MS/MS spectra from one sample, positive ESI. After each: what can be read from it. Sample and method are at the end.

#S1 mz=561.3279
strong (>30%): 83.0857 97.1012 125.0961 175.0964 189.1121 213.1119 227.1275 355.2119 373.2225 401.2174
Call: Ion formula probably C28H49O11+. Observed at 4.9 min.
Fragment ions: 83.0857 = C6H11+; 97.1012 = C7H13+; 125.0961 = C8H13O+; 175.0964 = C8H15O4+; 189.1121 = C9H17O4+; 213.1119 = C11H17O4+; 227.1275 = C12H19O4+; 355.2119 = C19H31O6+; 373.2225 = C19H33O7+; 401.2174 = C20H33O8+

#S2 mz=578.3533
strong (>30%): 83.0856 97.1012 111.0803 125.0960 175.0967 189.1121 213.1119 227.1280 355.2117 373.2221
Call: Ion formula probably C28H52NO11+. Observed at 4.9 min.
Fragment ions: 83.0856 = C6H11+; 97.1012 = C7H13+; 111.0803 = C7H11O+; 125.0960 = C8H13O+; 175.0967 = C8H15O4+; 189.1121 = C9H17O4+; 213.1119 = C11H17O4+; 227.1280 = C12H19O4+; 355.2117 = C19H31O6+; 373.2221 = C19H33O7+

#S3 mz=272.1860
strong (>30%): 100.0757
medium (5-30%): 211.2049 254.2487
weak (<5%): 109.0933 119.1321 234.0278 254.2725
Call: The ion is C14H26NO4+. This scan alone may not settle the call. Observed at 5.0 min.
Fragment ions: 100.0757 = C5H10NO+

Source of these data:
Source given for the study: Homo sapiens
MS platform: Q Exactive
Preparation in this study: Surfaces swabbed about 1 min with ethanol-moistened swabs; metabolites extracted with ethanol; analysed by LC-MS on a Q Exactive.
Setting: house
Extract: ethanol
Material: surface swab
Title: Homechem LCMS data
Repository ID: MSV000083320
